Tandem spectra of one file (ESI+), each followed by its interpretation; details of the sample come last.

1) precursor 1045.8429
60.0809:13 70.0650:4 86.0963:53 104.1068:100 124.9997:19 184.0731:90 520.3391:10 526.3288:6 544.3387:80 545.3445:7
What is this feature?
Low-mass fragments fit 104.1068 C5H14NO+, 86.0963 C5H12N+, 60.0809 C3H10N+. Observed at 441 s.

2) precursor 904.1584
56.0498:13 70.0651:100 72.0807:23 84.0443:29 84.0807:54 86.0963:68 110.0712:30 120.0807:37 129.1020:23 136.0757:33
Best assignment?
Low-mass fragments fit 136.0757 C8H10NO+, 110.0712 C5H8N3+, 86.0963 C5H12N+, 84.0807 C5H10N+, 84.0443 C4H6NO+, 72.0807 C4H10N+, 70.0651 C4H8N+, 56.0498 C3H6N+. Observed at 441 s.

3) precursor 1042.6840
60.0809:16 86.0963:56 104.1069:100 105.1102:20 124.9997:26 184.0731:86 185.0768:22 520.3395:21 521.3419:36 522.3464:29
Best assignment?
Low-mass fragments fit 104.1069 C5H14NO+, 86.0963 C5H12N+, 60.0809 C3H10N+. Observed at 441 s.

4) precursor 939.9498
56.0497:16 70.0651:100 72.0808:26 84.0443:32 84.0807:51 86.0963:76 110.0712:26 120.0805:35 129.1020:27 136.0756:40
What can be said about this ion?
Low-mass fragments fit 136.0756 C8H10NO+, 110.0712 C5H8N3+, 86.0963 C5H12N+, 84.0807 C5H10N+, 84.0443 C4H6NO+, 72.0808 C4H10N+, 70.0651 C4H8N+, 56.0497 C3H6N+. Observed at 443 s.

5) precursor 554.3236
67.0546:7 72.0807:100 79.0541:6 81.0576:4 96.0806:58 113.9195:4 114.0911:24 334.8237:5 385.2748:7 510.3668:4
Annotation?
C29H49NO7P+; most likely C29H48NO7P as [M+H]+. No structure assigned. A better scan would help confirm this. Confidence 0.70. Observed at 445 s.
Possible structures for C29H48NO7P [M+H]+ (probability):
CCC=CCC=CCC=CCC=CCC=CCC=CCCC(=O)OCC(O)COP(=O)(O)OCCN(C)C (in silico) (0.08)
CCC=CCC=CCC=CCC=CCC=CCC=CCCC(=O)OC(CO)COP(=O)(O)OCCN(C)C (in silico) (0.05)
none of these (0.87)
Fragment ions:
67.0546 C5H7+
72.0807 C4H10N+
79.0541 C6H7+
96.0806 C6H10N+
114.0911 C6H12NO+

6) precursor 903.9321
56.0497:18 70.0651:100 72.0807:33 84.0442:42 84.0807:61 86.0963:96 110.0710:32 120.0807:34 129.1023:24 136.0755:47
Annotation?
Low-mass fragments fit 136.0755 C8H10NO+, 110.0710 C5H8N3+, 86.0963 C5H12N+, 84.0807 C5H10N+, 84.0442 C4H6NO+, 72.0807 C4H10N+, 70.0651 C4H8N+, 56.0497 C3H6N+. Observed at 455 s.

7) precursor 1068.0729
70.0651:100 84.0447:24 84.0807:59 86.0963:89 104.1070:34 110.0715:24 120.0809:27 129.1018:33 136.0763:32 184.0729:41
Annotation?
Low-mass fragments fit 110.0715 C5H8N3+, 104.1070 C5H14NO+, 86.0963 C5H12N+, 84.0807 C5H10N+, 84.0447 C4H6NO+, 70.0651 C4H8N+. Observed at 455 s.

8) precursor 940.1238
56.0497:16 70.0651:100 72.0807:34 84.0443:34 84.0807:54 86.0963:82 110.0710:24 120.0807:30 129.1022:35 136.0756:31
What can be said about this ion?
Low-mass fragments fit 136.0756 C8H10NO+, 110.0710 C5H8N3+, 86.0963 C5H12N+, 84.0807 C5H10N+, 84.0443 C4H6NO+, 72.0807 C4H10N+, 70.0651 C4H8N+, 56.0497 C3H6N+. Observed at 456 s.

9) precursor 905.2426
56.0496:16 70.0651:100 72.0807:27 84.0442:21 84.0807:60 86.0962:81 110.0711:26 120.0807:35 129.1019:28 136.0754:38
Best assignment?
Low-mass fragments fit 136.0754 C8H10NO+, 110.0711 C5H8N3+, 86.0962 C5H12N+, 84.0807 C5H10N+, 84.0442 C4H6NO+, 72.0807 C4H10N+, 70.0651 C4H8N+, 56.0496 C3H6N+. Observed at 457 s.

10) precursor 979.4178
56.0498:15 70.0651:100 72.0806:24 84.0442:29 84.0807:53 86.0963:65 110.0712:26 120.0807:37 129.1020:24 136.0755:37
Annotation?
Low-mass fragments fit 136.0755 C8H10NO+, 110.0712 C5H8N3+, 86.0963 C5H12N+, 84.0807 C5H10N+, 84.0442 C4H6NO+, 72.0806 C4H10N+, 70.0651 C4H8N+, 56.0498 C3H6N+. Observed at 457 s.

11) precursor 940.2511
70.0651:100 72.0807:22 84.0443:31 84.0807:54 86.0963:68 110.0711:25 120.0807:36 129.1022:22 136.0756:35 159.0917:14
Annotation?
Low-mass fragments fit 159.0917 C10H11N2+, 136.0756 C8H10NO+, 110.0711 C5H8N3+, 86.0963 C5H12N+, 84.0807 C5H10N+, 84.0443 C4H6NO+, 72.0807 C4H10N+, 70.0651 C4H8N+. Observed at 457 s.

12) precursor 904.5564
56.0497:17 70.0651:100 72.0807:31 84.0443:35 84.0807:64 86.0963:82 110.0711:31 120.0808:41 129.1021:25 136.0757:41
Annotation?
Low-mass fragments fit 136.0757 C8H10NO+, 110.0711 C5H8N3+, 86.0963 C5H12N+, 84.0807 C5H10N+, 84.0443 C4H6NO+, 72.0807 C4H10N+, 70.0651 C4H8N+, 56.0497 C3H6N+. Observed at 458 s.

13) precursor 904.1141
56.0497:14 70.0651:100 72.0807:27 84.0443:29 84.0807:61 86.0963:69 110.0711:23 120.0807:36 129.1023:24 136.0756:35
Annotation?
Low-mass fragments fit 136.0756 C8H10NO+, 110.0711 C5H8N3+, 86.0963 C5H12N+, 84.0807 C5H10N+, 84.0443 C4H6NO+, 72.0807 C4H10N+, 70.0651 C4H8N+, 56.0497 C3H6N+. Observed at 464 s.

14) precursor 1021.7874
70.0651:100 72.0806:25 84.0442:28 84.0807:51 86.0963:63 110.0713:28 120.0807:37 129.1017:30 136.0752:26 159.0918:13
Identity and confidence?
Low-mass fragments fit 159.0918 C10H11N2+, 136.0752 C8H10NO+, 110.0713 C5H8N3+, 86.0963 C5H12N+, 84.0807 C5H10N+, 84.0442 C4H6NO+, 72.0806 C4H10N+, 70.0651 C4H8N+. Observed at 464 s.

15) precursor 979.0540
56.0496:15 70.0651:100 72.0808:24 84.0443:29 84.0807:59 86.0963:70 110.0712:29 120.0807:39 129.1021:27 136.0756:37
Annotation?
Low-mass fragments fit 136.0756 C8H10NO+, 110.0712 C5H8N3+, 86.0963 C5H12N+, 84.0807 C5H10N+, 84.0443 C4H6NO+, 72.0808 C4H10N+, 70.0651 C4H8N+, 56.0496 C3H6N+. Observed at 465 s.

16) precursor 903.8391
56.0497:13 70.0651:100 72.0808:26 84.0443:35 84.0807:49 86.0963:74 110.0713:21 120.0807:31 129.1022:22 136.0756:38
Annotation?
Low-mass fragments fit 136.0756 C8H10NO+, 110.0713 C5H8N3+, 86.0963 C5H12N+, 84.0807 C5H10N+, 84.0443 C4H6NO+, 72.0808 C4H10N+, 70.0651 C4H8N+, 56.0497 C3H6N+. Observed at 469 s.

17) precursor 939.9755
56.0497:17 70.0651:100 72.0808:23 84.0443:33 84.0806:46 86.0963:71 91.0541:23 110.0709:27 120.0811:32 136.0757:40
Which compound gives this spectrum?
Low-mass fragments fit 136.0757 C8H10NO+, 110.0709 C5H8N3+, 91.0541 C7H7+, 86.0963 C5H12N+, 84.0806 C5H10N+, 84.0443 C4H6NO+, 72.0808 C4H10N+, 70.0651 C4H8N+, 56.0497 C3H6N+. Observed at 482 s.

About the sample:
Species: Mus musculus
Acquired on: Q Exactive
Sample: extract: 70% methanol; material: liver; genotype: wild type
Title: BAAT knockout mouse metabolome
MassIVE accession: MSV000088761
